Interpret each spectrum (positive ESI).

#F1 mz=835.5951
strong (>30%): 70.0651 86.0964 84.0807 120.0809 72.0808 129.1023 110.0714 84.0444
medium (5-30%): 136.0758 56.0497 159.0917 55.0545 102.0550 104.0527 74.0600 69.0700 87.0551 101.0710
Small ions: 159.0917 C10H11N2+, 136.0758 C8H10NO+, 129.1023 C6H13N2O+, 120.0809 C8H10N+, 110.0714 C5H8N3+, 102.0550 C4H8NO2+, 101.0710 C4H9N2O+, 87.0551 C3H7N2O+, 86.0964 C5H12N+, 84.0807 C5H10N+, 84.0444 C4H6NO+, 74.0600 C3H8NO+, 72.0808 C4H10N+, 70.0651 C4H8N+, 69.0700 C5H9+, 56.0497 C3H6N+, 55.0545 C4H7+. Possible markers: 159.0917 (tryptophan immonium), 136.0758 (tyrosine immonium), 120.0809 (phenylalanine immonium). RT 302 s.

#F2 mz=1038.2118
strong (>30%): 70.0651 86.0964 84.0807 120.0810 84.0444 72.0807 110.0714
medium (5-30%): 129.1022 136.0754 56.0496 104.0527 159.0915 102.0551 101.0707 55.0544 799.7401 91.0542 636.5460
Small ions: 159.0915 C10H11N2+, 136.0754 C8H10NO+, 129.1022 C6H13N2O+, 120.0810 C8H10N+, 110.0714 C5H8N3+, 102.0551 C4H8NO2+, 101.0707 C4H9N2O+, 91.0542 C7H7+, 86.0964 C5H12N+, 84.0807 C5H10N+, 84.0444 C4H6NO+, 72.0807 C4H10N+, 70.0651 C4H8N+, 56.0496 C3H6N+, 55.0544 C4H7+. Possible markers: 136.0754 (tyrosine immonium), 120.0810 (phenylalanine immonium), 110.0714 (histidine immonium). RT 302 s.

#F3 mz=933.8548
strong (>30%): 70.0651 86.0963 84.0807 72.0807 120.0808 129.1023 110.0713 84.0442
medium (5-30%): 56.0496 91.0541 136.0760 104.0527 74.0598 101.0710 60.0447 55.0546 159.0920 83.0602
Small ions: 159.0920 C10H11N2+, 136.0760 C8H10NO+, 129.1023 C6H13N2O+, 120.0808 C8H10N+, 110.0713 C5H8N3+, 101.0710 C4H9N2O+, 91.0541 C7H7+, 86.0963 C5H12N+, 84.0807 C5H10N+, 84.0442 C4H6NO+, 83.0602 C4H7N2+, 74.0598 C3H8NO+, 72.0807 C4H10N+, 70.0651 C4H8N+, 60.0447 C2H6NO+, 56.0496 C3H6N+, 55.0546 C4H7+. Possible markers: 120.0808 (phenylalanine immonium), 110.0713 (histidine immonium), 86.0963 (leucine or isoleucine immonium). RT 303 s.

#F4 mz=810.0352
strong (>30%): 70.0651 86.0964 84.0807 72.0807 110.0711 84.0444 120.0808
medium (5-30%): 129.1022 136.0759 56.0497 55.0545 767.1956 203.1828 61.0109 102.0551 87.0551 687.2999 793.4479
Small ions: 136.0759 C8H10NO+, 129.1022 C6H13N2O+, 120.0808 C8H10N+, 110.0711 C5H8N3+, 102.0551 C4H8NO2+, 87.0551 C3H7N2O+, 86.0964 C5H12N+, 84.0807 C5H10N+, 84.0444 C4H6NO+, 72.0807 C4H10N+, 70.0651 C4H8N+, 56.0497 C3H6N+, 55.0545 C4H7+. Possible markers: 136.0759 (tyrosine immonium), 120.0808 (phenylalanine immonium), 110.0711 (histidine immonium). RT 304 s.

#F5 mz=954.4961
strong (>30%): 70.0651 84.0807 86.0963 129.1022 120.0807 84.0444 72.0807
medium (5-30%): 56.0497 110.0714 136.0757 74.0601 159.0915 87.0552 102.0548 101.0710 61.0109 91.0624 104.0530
Small ions: 159.0915 C10H11N2+, 136.0757 C8H10NO+, 129.1022 C6H13N2O+, 120.0807 C8H10N+, 110.0714 C5H8N3+, 102.0548 C4H8NO2+, 101.0710 C4H9N2O+, 87.0552 C3H7N2O+, 86.0963 C5H12N+, 84.0807 C5H10N+, 84.0444 C4H6NO+, 74.0601 C3H8NO+, 72.0807 C4H10N+, 70.0651 C4H8N+, 56.0497 C3H6N+. Possible markers: 136.0757 (tyrosine immonium), 120.0807 (phenylalanine immonium), 110.0714 (histidine immonium). RT 305 s.

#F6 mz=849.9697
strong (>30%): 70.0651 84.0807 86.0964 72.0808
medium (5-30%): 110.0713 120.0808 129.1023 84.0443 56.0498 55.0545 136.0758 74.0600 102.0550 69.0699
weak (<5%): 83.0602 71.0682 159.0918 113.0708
Small ions: 136.0758 C8H10NO+, 129.1023 C6H13N2O+, 120.0808 C8H10N+, 110.0713 C5H8N3+, 102.0550 C4H8NO2+, 86.0964 C5H12N+, 84.0807 C5H10N+, 84.0443 C4H6NO+, 74.0600 C3H8NO+, 72.0808 C4H10N+, 70.0651 C4H8N+, 69.0699 C5H9+, 56.0498 C3H6N+, 55.0545 C4H7+. Possible markers: 120.0808 (phenylalanine immonium), 110.0713 (histidine immonium), 86.0964 (leucine or isoleucine immonium). RT 306 s.

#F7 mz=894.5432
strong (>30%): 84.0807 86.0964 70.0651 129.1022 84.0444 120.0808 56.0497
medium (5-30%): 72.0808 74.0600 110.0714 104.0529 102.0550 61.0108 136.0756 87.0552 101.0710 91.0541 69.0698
Small ions: 136.0756 C8H10NO+, 129.1022 C6H13N2O+, 120.0808 C8H10N+, 110.0714 C5H8N3+, 102.0550 C4H8NO2+, 101.0710 C4H9N2O+, 91.0541 C7H7+, 87.0552 C3H7N2O+, 86.0964 C5H12N+, 84.0807 C5H10N+, 84.0444 C4H6NO+, 74.0600 C3H8NO+, 72.0808 C4H10N+, 70.0651 C4H8N+, 69.0698 C5H9+, 56.0497 C3H6N+. Possible markers: 120.0808 (phenylalanine immonium), 110.0714 (histidine immonium), 86.0964 (leucine or isoleucine immonium). RT 310 s.

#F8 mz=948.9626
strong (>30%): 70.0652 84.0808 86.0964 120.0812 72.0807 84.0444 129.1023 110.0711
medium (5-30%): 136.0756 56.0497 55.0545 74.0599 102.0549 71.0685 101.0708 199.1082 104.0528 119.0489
Small ions: 136.0756 C8H10NO+, 129.1023 C6H13N2O+, 120.0812 C8H10N+, 110.0711 C5H8N3+, 102.0549 C4H8NO2+, 101.0708 C4H9N2O+, 86.0964 C5H12N+, 84.0808 C5H10N+, 84.0444 C4H6NO+, 74.0599 C3H8NO+, 72.0807 C4H10N+, 70.0652 C4H8N+, 56.0497 C3H6N+, 55.0545 C4H7+. Possible markers: 136.0756 (tyrosine immonium), 120.0812 (phenylalanine immonium), 110.0711 (histidine immonium). RT 311 s.

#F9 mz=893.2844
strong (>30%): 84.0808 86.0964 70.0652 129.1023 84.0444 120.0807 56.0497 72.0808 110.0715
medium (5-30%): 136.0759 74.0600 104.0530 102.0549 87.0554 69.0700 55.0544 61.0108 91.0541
Small ions: 136.0759 C8H10NO+, 129.1023 C6H13N2O+, 120.0807 C8H10N+, 110.0715 C5H8N3+, 102.0549 C4H8NO2+, 91.0541 C7H7+, 87.0554 C3H7N2O+, 86.0964 C5H12N+, 84.0808 C5H10N+, 84.0444 C4H6NO+, 74.0600 C3H8NO+, 72.0808 C4H10N+, 70.0652 C4H8N+, 69.0700 C5H9+, 56.0497 C3H6N+, 55.0544 C4H7+. Possible markers: 136.0759 (tyrosine immonium), 120.0807 (phenylalanine immonium), 110.0715 (histidine immonium). RT 311 s.

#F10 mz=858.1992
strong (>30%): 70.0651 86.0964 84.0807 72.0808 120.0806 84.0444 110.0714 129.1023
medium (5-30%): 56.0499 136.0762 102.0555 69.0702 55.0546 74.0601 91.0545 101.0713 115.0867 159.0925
Small ions: 136.0762 C8H10NO+, 129.1023 C6H13N2O+, 120.0806 C8H10N+, 115.0867 C5H11N2O+, 110.0714 C5H8N3+, 102.0555 C4H8NO2+, 101.0713 C4H9N2O+, 91.0545 C7H7+, 86.0964 C5H12N+, 84.0807 C5H10N+, 84.0444 C4H6NO+, 74.0601 C3H8NO+, 72.0808 C4H10N+, 70.0651 C4H8N+, 69.0702 C5H9+, 56.0499 C3H6N+, 55.0546 C4H7+. Possible markers: 136.0762 (tyrosine immonium), 120.0806 (phenylalanine immonium), 110.0714 (histidine immonium). RT 312 s.

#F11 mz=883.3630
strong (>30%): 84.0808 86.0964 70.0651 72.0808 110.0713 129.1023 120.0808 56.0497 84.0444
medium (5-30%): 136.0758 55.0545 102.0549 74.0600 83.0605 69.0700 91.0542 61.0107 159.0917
Small ions: 159.0917 C10H11N2+, 136.0758 C8H10NO+, 129.1023 C6H13N2O+, 120.0808 C8H10N+, 110.0713 C5H8N3+, 102.0549 C4H8NO2+, 91.0542 C7H7+, 86.0964 C5H12N+, 84.0808 C5H10N+, 84.0444 C4H6NO+, 83.0605 C4H7N2+, 74.0600 C3H8NO+, 72.0808 C4H10N+, 70.0651 C4H8N+, 69.0700 C5H9+, 56.0497 C3H6N+, 55.0545 C4H7+. Possible markers: 136.0758 (tyrosine immonium), 120.0808 (phenylalanine immonium), 110.0713 (histidine immonium). RT 312 s.

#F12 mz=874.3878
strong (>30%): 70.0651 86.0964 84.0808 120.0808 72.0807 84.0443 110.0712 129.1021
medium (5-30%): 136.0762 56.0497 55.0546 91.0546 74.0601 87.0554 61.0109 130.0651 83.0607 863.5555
Small ions: 136.0762 C8H10NO+, 130.0651 C9H8N+, 129.1021 C6H13N2O+, 120.0808 C8H10N+, 110.0712 C5H8N3+, 91.0546 C7H7+, 87.0554 C3H7N2O+, 86.0964 C5H12N+, 84.0808 C5H10N+, 84.0443 C4H6NO+, 83.0607 C4H7N2+, 74.0601 C3H8NO+, 72.0807 C4H10N+, 70.0651 C4H8N+, 56.0497 C3H6N+, 55.0546 C4H7+. Possible markers: 136.0762 (tyrosine immonium), 120.0808 (phenylalanine immonium), 110.0712 (histidine immonium). RT 312 s.

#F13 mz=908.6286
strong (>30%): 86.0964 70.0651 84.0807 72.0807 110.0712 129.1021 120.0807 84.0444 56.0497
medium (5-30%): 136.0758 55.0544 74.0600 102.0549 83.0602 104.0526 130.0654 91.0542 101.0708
Small ions: 136.0758 C8H10NO+, 130.0654 C9H8N+, 129.1021 C6H13N2O+, 120.0807 C8H10N+, 110.0712 C5H8N3+, 102.0549 C4H8NO2+, 101.0708 C4H9N2O+, 91.0542 C7H7+, 86.0964 C5H12N+, 84.0807 C5H10N+, 84.0444 C4H6NO+, 83.0602 C4H7N2+, 74.0600 C3H8NO+, 72.0807 C4H10N+, 70.0651 C4H8N+, 56.0497 C3H6N+, 55.0544 C4H7+. Possible markers: 136.0758 (tyrosine immonium), 120.0807 (phenylalanine immonium), 110.0712 (histidine immonium). RT 313 s.

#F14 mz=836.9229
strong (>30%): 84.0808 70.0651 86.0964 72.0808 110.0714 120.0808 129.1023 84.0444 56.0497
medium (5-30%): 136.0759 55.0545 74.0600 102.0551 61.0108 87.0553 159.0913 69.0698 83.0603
Small ions: 159.0913 C10H11N2+, 136.0759 C8H10NO+, 129.1023 C6H13N2O+, 120.0808 C8H10N+, 110.0714 C5H8N3+, 102.0551 C4H8NO2+, 87.0553 C3H7N2O+, 86.0964 C5H12N+, 84.0808 C5H10N+, 84.0444 C4H6NO+, 83.0603 C4H7N2+, 74.0600 C3H8NO+, 72.0808 C4H10N+, 70.0651 C4H8N+, 69.0698 C5H9+, 56.0497 C3H6N+, 55.0545 C4H7+. Possible markers: 136.0759 (tyrosine immonium), 120.0808 (phenylalanine immonium), 110.0714 (histidine immonium). RT 314 s.

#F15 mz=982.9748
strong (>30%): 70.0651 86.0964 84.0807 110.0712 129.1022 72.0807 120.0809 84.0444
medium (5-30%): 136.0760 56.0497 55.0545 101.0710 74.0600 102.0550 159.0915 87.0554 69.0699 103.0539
Small ions: 159.0915 C10H11N2+, 136.0760 C8H10NO+, 129.1022 C6H13N2O+, 120.0809 C8H10N+, 110.0712 C5H8N3+, 103.0539 C8H7+, 102.0550 C4H8NO2+, 101.0710 C4H9N2O+, 87.0554 C3H7N2O+, 86.0964 C5H12N+, 84.0807 C5H10N+, 84.0444 C4H6NO+, 74.0600 C3H8NO+, 72.0807 C4H10N+, 70.0651 C4H8N+, 69.0699 C5H9+, 56.0497 C3H6N+, 55.0545 C4H7+. Possible markers: 136.0760 (tyrosine immonium), 120.0809 (phenylalanine immonium), 110.0712 (histidine immonium). RT 315 s.

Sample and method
Sample origin: Mus musculus
MS platform: Q Exactive
Extract: 70% methanol
Material: ileum
Title: BAAT knockout mouse metabolome
Repository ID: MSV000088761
